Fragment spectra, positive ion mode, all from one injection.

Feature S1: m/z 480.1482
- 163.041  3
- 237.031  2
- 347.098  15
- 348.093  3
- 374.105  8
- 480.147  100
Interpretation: [M+Na]+ of C20H27NO11; probably amygdalin, N#CC(OC1OC(COC2OC(CO)C(O)C(O)C2O)C(O)C(O)C1O)c1ccccc1 or a near isomer. Class: Organooxygen compounds. (p = 0.88). tR 2.3 min.
Assigned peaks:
480.147 = C20H27NNaO11+ precursor
374.105 = C13H21NNaO10+ (loss of C7H6O)
348.093 = C13H18NO10+ (loss of C7H9NaO)
347.098 = C14H19O10+ (loss of C6H8NNaO)
Structure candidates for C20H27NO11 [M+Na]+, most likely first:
amygdalin, N#CC(OC1OC(COC2OC(CO)C(O)C(O)C2O)C(O)C(O)C1O)c1ccccc1 13%
none of these 87%

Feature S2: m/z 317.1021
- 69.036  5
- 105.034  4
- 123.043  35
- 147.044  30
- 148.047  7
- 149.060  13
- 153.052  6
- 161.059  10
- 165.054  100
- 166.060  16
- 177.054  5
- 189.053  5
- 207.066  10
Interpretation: C17H17O6+; most likely C17H16O6 as [M+H]+. No structure assigned. (p = 0.86). tR 2.5 min.
Assigned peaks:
207.066 = C11H11O4+ (loss of C6H6O2)
177.054 = C10H9O3+ (loss of C7H8O3)
165.054 = C9H9O3+ (loss of C8H8O3)
161.059 = C10H9O2+ (loss of C7H8O4)
149.060 = C9H9O2+ (loss of C8H8O4)
147.044 = C9H7O2+ (loss of C8H10O4)
105.034 = C7H5O+

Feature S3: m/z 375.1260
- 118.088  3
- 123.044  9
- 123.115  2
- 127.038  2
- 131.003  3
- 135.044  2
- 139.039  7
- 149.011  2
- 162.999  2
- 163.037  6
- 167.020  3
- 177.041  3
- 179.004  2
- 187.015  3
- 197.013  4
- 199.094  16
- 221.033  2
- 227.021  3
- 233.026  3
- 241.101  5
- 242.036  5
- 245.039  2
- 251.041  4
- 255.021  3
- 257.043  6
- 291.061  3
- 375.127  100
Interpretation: C14H24NaO10+; most likely C14H24O10 as [M+Na]+. No structure assigned. This scan alone may not settle the call. (p = 0.87). tR 2.6 min.
Assigned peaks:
375.127 = C14H24NaO10+ precursor
233.026 = C6H10NaO8+ (loss of C8H14O2)
199.094 = C8H16NaO4+ (loss of C6H8O6)
163.037 = C7H8NaO3+
139.039 = C7H7O3+
135.044 = C8H7O2+
127.038 = C6H7O3+
123.044 = C7H7O2+

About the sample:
Organism or sample type: Malus domestica
MS platform: maXis
Strain: Granny
Material: apple cider
